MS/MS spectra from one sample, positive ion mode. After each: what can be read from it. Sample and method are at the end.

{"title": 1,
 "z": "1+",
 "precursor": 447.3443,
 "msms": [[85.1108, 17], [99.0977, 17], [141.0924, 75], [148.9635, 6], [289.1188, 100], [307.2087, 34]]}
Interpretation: Ion formula probably C28H47O4+. A better scan would help confirm this. Much of the strong signal is not assigned to this ion. Retention time: 2923 s.

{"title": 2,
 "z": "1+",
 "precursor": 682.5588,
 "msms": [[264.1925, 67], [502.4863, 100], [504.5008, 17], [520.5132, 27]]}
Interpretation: Ion formula C40H76NO7+; adduct and structure open. A better scan would help confirm this. Retention time: 2927 s.

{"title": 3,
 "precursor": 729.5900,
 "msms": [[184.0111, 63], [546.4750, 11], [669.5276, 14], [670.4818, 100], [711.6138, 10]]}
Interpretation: Ion formula C41H82N2O6P+; adduct and structure open. A better scan would help confirm this. Much of the strong signal is not assigned to this ion. Retention time: 2953 s.

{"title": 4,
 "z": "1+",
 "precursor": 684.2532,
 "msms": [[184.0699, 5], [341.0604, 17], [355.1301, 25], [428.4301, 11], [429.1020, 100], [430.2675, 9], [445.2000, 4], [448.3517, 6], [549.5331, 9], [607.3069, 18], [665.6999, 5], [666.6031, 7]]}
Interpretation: Reads as siloxane background ion. A better scan would help confirm this. (p = 0.93). Retention time: 2968 s.

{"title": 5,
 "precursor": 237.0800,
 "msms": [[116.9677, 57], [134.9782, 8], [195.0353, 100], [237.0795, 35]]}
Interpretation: Likely calcium adduct ion: CaC8H21O3S+. (p = 0.93). Retention time: 2968 s.

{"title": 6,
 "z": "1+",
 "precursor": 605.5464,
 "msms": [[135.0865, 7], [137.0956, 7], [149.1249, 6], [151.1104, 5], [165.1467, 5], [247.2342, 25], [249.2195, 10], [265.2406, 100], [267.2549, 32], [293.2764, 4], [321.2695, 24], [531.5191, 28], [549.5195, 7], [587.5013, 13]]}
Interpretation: Ion formula C39H73O4+; adduct and structure open. A better scan would help confirm this. Retention time: 2980 s.

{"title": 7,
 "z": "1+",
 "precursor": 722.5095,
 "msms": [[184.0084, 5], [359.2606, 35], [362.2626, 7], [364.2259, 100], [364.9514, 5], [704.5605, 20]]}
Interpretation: Ion formula probably C41H73NO7P+. (p = 0.61). Retention time: 2993 s.
Peak assignments: 364.2259 C24H30NO2+ | 359.2606 C26H33N+•

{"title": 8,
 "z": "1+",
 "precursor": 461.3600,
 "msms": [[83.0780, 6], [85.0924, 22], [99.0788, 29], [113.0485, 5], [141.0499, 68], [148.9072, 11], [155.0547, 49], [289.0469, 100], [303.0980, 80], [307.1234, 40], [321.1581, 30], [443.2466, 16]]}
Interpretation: Ion formula probably C29H49O4+. A better scan would help confirm this. Much of the strong signal is not assigned to this ion. Retention time: 2994 s.

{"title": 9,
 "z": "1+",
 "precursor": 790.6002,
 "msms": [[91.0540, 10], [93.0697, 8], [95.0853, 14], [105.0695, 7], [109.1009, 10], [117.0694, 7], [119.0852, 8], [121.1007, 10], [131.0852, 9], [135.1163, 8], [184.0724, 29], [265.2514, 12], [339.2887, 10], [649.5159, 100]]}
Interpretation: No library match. No formula scored well. By mass alone: 135.1163 C10H15+, 131.0852 C10H11+, 121.1007 C9H13+, 119.0852 C9H11+, 117.0694 C9H9+, 109.1009 C8H13+, 105.0695 C8H9+, 95.0853 C7H11+, 93.0697 C7H9+, 91.0540 C7H7+. Retention time: 3001 s.

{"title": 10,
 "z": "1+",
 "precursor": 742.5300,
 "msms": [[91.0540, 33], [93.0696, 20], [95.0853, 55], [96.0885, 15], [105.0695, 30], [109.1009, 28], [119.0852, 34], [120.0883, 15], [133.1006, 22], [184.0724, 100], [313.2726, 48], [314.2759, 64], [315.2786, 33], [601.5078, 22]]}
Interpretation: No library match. No formula scored well. By mass alone: 133.1006 C10H13+, 119.0852 C9H11+, 109.1009 C8H13+, 105.0695 C8H9+, 95.0853 C7H11+, 93.0696 C7H9+, 91.0540 C7H7+. Retention time: 3004 s.

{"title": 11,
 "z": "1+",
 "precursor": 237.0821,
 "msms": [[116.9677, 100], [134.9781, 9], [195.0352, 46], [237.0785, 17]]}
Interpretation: Likely calcium adduct ion: CaC8H21O3S+. (p = 0.93). Retention time: 3037 s.

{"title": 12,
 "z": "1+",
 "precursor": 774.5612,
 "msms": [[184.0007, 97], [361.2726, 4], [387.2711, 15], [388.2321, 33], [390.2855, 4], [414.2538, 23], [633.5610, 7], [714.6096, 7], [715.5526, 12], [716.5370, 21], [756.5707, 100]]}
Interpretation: Ion formula probably C42H81NO9P+. Retention time: 3043 s.

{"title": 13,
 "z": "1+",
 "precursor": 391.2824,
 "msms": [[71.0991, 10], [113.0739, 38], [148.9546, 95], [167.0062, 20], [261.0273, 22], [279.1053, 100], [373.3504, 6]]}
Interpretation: Ion formula probably C24H39O4+. A better scan would help confirm this. Much of the strong signal is not assigned to this ion. Retention time: 3045 s.

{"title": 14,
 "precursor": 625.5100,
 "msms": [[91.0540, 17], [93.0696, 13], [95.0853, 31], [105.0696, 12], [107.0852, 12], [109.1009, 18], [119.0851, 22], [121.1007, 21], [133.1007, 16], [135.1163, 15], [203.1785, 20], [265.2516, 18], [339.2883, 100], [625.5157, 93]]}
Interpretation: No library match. Ranked ion formulas (unconfirmed): C36H69N2O6+ (score 0.12, explains 100%). By mass alone: 135.1163 C10H15+, 133.1007 C10H13+, 121.1007 C9H13+, 119.0851 C9H11+, 109.1009 C8H13+, 107.0852 C8H11+, 105.0696 C8H9+, 95.0853 C7H11+, 93.0696 C7H9+, 91.0540 C7H7+. Retention time: 3047 s.

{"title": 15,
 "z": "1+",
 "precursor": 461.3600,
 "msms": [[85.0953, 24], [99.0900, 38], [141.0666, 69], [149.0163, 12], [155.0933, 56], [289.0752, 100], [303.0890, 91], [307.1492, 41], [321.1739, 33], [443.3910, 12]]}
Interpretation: Ion formula probably C29H49O4+. A better scan would help confirm this. Much of the strong signal is not assigned to this ion. Retention time: 3050 s.

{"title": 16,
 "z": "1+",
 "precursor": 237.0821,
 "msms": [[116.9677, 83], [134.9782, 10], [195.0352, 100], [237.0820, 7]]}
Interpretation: Likely calcium adduct ion: CaC8H21O3S+. (p = 0.93). Retention time: 3097 s.

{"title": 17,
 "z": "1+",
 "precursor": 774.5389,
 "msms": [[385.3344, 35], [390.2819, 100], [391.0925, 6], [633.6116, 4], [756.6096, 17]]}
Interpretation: Ion formula C45H77NO7P+; adduct and structure open. A better scan would help confirm this. Retention time: 3103 s.

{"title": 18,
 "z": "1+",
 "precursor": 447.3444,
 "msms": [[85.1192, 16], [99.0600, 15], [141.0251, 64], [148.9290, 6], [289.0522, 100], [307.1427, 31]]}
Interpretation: Ion formula probably C28H47O4+. A better scan would help confirm this. Much of the strong signal is not assigned to this ion. Retention time: 3110 s.

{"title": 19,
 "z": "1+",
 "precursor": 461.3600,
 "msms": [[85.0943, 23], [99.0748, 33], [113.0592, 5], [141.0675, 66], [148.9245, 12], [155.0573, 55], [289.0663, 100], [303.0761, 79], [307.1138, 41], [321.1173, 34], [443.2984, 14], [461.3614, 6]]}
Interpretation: Ion formula probably C29H49O4+. A better scan would help confirm this. Much of the strong signal is not assigned to this ion. Retention time: 3112 s.

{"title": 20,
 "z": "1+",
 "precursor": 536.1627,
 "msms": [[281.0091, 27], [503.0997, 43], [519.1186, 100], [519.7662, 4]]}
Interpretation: Reads as siloxane background ion. A better scan would help confirm this. (p = 0.93). Retention time: 3114 s.

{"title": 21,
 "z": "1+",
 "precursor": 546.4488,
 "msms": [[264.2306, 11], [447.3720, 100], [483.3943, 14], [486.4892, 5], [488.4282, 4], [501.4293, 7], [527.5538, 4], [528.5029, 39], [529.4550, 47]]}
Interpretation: Ion formula probably C34H60NO4+. A better scan would help confirm this. Retention time: 3116 s.

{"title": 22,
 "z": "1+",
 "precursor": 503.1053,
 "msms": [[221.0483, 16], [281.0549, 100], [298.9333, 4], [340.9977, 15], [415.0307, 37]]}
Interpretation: Reads as siloxane background ion. A better scan would help confirm this. (p = 0.93). Retention time: 3120 s.

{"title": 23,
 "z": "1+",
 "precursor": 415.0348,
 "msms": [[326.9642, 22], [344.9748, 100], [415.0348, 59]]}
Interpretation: Reads as inorganic or metal-containing ion. (p = 0.80). Retention time: 3120 s.

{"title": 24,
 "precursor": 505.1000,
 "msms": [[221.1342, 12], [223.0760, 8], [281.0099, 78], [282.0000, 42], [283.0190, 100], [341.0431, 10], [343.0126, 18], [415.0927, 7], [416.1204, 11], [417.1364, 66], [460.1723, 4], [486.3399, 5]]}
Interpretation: Reads as siloxane background ion. A better scan would help confirm this. (p = 0.93). Retention time: 3123 s.

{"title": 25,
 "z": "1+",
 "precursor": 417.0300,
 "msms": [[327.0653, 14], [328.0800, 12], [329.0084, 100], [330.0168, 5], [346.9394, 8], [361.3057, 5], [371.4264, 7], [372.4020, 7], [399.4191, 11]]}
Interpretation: Reads as inorganic or metal-containing ion. A better scan would help confirm this. (p = 0.78). Retention time: 3124 s.

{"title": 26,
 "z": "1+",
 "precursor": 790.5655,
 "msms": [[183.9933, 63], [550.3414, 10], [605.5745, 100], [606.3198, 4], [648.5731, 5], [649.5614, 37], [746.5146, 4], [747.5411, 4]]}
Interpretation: Ion formula probably C44H82NNaO7P+. Another ion of the same compound would help confirm this. (p = 0.62). Retention time: 3128 s.

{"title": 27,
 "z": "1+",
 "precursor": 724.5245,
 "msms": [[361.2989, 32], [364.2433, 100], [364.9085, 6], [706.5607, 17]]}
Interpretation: Ion formula probably C41H75NO7P+. A better scan would help confirm this. Retention time: 3132 s.

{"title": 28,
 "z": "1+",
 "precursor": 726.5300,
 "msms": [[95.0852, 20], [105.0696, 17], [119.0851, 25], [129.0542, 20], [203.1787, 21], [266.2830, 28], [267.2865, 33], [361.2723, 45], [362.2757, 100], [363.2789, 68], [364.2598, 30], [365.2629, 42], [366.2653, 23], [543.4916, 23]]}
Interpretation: Ion formula C41H75NO7P+; adduct and structure open. Class: Glycerophospholipids. What was isolated is the M+2 isotope of that ion. (p = 0.94). Retention time: 3135 s.

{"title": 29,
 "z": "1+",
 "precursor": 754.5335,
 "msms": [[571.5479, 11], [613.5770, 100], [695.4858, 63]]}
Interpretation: Ion formula probably C42H77NO8P+. Retention time: 3140 s.
Peak assignments: 695.4858 C39H70NO7P+•

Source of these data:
Organism: Mus musculus
Acquired on: LTQ Orbitrap Velos
Preparation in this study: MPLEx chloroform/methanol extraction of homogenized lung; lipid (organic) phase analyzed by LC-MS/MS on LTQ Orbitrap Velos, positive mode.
Treatment: mock infection (PBS)
Time: 4 days
Method: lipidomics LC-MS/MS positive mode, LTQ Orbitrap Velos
Material: lung
Data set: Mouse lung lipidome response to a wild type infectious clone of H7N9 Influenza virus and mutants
Tags: omics, lipidomics, H7N9
Repository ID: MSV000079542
